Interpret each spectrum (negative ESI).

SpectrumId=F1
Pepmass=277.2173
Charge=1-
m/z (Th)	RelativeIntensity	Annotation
59.0134	152	C2H3O2-
59.0149	39
62.9341	43
71.0136	38	C3H3O2-
79.9572	44
121.0290	273	C7H5O2-
126.0014	58
127.1122	397	C8H15O-
134.0367	432
147.0081	74
175.1386	45
204.0812	42
277.2161	999	C18H29O2- (precursor)
END
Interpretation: Likely formula C18H30O2 ([M-H]-, ion C18H29O2-). This scan alone may not settle the call. Estimated probability 0.81. Eluted at 67 s. CE 35.

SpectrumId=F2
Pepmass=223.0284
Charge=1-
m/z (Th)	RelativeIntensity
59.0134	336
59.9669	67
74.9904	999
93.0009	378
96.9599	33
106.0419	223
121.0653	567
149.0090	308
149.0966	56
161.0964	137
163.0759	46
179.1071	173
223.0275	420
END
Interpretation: Low-mass fragments fit 59.0134 C2H3O2-. No formula scored well. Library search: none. Eluted at 67 s. CE 35.

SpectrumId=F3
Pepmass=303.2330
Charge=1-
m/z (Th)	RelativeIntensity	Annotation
59.0134	619	C2H3O2-
63.0909	85
128.9978	86
205.1957	113	C15H25-
259.2424	90	C19H31-
303.2322	999	C20H31O2- (precursor)
END
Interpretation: Likely the lipid FA 20:4 (C20H32O2, [M-H]-). Estimated probability 0.71. Eluted at 67 s. CE 35.

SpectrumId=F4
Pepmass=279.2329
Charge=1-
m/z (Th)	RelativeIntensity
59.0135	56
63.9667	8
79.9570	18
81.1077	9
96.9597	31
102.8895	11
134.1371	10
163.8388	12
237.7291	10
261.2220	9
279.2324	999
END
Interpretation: The ion is C18H31O2-. Eluted at 68 s. CE 35.

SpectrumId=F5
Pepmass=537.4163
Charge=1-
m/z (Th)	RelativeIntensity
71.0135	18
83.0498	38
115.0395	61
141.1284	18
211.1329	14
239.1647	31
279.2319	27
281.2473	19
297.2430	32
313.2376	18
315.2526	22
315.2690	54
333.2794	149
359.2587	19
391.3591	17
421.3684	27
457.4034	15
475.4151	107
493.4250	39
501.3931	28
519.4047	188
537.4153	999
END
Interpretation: Likely formula C32H58O6 ([M-H]-, ion C32H57O6-). Eluted at 68 s. CE 35.

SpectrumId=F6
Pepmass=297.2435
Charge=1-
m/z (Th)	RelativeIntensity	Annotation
59.0134	906	C2H3O2-
64.0826	88
78.9586	458
80.9166	152
103.8903	84
183.0114	479
183.1384	265	C11H19O2-
196.8048	101
235.2063	167	C16H27O-
247.1718	99
251.2373	165	C17H31O-
297.2426	999	C18H33O3- (precursor)
END
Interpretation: The ion is C18H33O3-. This scan alone may not settle the call. Estimated probability 0.96. Eluted at 68 s. CE 35.

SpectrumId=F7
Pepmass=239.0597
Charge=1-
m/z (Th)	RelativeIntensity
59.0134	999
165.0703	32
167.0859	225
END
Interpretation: Low-mass fragments fit 59.0134 C2H3O2-. Ranked ion formulas (unconfirmed): C8H15O6S- (61% of fragment height). The first would be C8H16O6S as [M-H]-. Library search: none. Eluted at 68 s. CE 35.

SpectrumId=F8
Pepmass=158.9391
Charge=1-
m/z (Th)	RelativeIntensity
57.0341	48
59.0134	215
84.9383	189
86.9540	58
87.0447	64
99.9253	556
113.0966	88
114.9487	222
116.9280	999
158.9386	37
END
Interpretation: Reads as inorganic or metal-containing ion. Estimated probability 0.80. Eluted at 68 s. CE 35.

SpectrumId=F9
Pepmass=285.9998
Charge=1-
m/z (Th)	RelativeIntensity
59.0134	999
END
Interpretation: Low-mass fragments fit 59.0134 C2H3O2-. Ranked ion formulas (unconfirmed): C5H10N3O7P2- (72% of fragment height). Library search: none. Eluted at 68 s. CE 35.

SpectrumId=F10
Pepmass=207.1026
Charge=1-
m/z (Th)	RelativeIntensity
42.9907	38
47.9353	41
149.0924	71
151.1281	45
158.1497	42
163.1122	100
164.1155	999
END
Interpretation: Best ion formula, uncertain: C12H15O3-. Some main peaks are unassigned, so the spectrum may be mixed. Eluted at 69 s. CE 35.

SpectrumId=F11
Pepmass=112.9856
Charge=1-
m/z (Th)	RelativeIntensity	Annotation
40.0189	40
68.9954	999	CF3-
END
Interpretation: [M-H]- of C2HF3O2; a weak lead is Trifluoroacetic acid, O=C(O)C(F)(F)F or something close to it. Class: Carboxylic acids and derivatives. Estimated probability 0.52. Eluted at 69 s. CE 35.
Candidates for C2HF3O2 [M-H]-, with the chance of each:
  49% Trifluoroacetic acid, O=C(O)C(F)(F)F
  51% none of these

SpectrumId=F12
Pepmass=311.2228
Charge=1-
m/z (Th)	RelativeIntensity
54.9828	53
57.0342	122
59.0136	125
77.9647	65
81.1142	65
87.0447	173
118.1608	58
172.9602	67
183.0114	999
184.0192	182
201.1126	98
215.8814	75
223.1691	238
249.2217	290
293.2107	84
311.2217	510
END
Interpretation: Likely formula C18H32O4 ([M-H]-, ion C18H31O4-). Eluted at 69 s. CE 35.

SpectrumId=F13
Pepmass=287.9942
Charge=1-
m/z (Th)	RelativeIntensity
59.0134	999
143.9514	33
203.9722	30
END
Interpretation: Low-mass fragments fit 59.0134 C2H3O2-. Ranked ion formulas (unconfirmed): C8H8N3O5P2- (93% of fragment height). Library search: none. Eluted at 70 s. CE 35.

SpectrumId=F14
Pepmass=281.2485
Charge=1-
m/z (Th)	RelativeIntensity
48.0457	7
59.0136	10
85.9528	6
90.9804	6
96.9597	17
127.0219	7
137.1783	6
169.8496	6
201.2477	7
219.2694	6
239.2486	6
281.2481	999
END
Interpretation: Best ion formula, uncertain: C18H33O2-. This scan alone may not settle the call. Eluted at 70 s. CE 35.

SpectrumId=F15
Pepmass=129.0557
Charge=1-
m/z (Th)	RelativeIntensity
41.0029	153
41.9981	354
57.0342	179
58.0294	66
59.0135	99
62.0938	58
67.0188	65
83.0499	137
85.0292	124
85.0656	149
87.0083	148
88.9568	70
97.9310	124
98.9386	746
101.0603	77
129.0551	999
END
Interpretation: The ion is C6H9O3-. Eluted at 70 s. CE 35.

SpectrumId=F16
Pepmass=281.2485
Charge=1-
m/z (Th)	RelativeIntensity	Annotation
54.0422	143
59.0134	999	C2H3O2-
191.9255	156
268.0548	169
END
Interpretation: Likely formula C18H34O2 ([M-H]-, ion C18H33O2-). Estimated probability 0.83. Eluted at 70 s. CE 35.
Candidates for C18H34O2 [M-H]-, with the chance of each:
  15% 11E-Hexadecenyl acetate, CCCCC=CCCCCCCCCCCOC(C)=O
  3% 7-Hexadecenyl acetate, CCCCCCCCC=CCCCCCCOC(C)=O
  82% none of these

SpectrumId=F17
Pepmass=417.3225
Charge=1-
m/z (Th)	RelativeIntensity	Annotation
59.0134	999	C2H3O2-
END
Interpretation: Best ion formula, uncertain: C23H45O6-. Estimated probability 0.89. Eluted at 72 s. CE 35.

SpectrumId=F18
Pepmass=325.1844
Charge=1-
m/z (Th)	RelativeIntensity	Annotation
59.0134	101	C2H3O2-
79.9570	33
170.0037	50
183.0114	999	C8H7O3S-
184.0192	175	C8H8O3S-•
197.0269	98	C9H9O3S-
198.0349	35
325.1833	883	C18H29O3S- (precursor)
END
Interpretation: [M-H]- of C18H30O3S; a weak lead is 4-dodecan-6-ylbenzenesulfonic acid, CCCCCCC(CCCCC)c1ccc(S(=O)(=O)O)cc1 or something close to it. Estimated probability 0.52. Eluted at 72 s. CE 35.
Candidates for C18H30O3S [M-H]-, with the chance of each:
  30% 4-dodecan-3-ylbenzenesulfonic acid, CCCCCCCCCC(CC)c1ccc(S(=O)(=O)O)cc1
  9% 4-dodecan-2-ylbenzenesulfonic acid, CCCCCCCCCCC(C)c1ccc(S(=O)(=O)O)cc1
  3% 4-dodecan-6-ylbenzenesulfonic acid, CCCCCCC(CCCCC)c1ccc(S(=O)(=O)O)cc1
  3% 4-(4,6,8-trimethylnonan-3-yl)benzenesulfonic acid, CCC(c1ccc(S(=O)(=O)O)cc1)C(C)CC(C)CC(C)C
  55% none of these

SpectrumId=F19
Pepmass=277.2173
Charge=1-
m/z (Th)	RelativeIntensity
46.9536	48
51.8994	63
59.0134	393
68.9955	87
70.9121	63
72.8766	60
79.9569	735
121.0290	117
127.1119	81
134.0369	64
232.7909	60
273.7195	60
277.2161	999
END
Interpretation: The ion is C18H29O2-. This scan alone may not settle the call. Eluted at 72 s. CE 35.

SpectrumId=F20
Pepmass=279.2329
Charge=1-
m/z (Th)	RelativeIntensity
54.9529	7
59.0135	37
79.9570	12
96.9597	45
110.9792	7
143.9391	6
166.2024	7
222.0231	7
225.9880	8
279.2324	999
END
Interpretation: The ion is C18H31O2-. May be an in-source fragment. Eluted at 72 s. CE 35.

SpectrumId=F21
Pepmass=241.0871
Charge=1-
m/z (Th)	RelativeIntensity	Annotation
59.0134	999	C2H3O2- acetate or sugar cross-ring ion
78.9586	31
165.0704	38
167.0859	306	C13H11- from *C(c1ccccc1)c1ccccc1
241.0862	31	C15H13O3- (precursor)
END
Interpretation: [M-H]- of C15H14O3, probably 2-benzhydryloxyacetic acid, O=C(O)COC(c1ccccc1)c1ccccc1. Estimated probability 0.77. Eluted at 73 s. CE 35.
Candidates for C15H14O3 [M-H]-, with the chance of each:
  77% 2-benzhydryloxyacetic acid, O=C(O)COC(c1ccccc1)c1ccccc1
  23% none of these

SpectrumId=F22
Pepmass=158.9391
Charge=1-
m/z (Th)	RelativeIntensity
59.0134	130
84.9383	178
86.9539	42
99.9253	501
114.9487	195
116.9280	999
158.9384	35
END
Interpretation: Reads as inorganic or metal-containing ion. Estimated probability 0.80. Eluted at 73 s. CE 35.

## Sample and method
Source: Homo sapiens
MS platform: Thermo Orbitrap Fusion Lumos Tribrid
Sample: method: HILIC negative; material: bone marrow serum; clinical group: leukemia, long-term responder to CD19 CAR T therapy; time: day 28 after CAR T infusion; treatment: CD19 CAR T cell therapy; outcome: Long-term responders
Title: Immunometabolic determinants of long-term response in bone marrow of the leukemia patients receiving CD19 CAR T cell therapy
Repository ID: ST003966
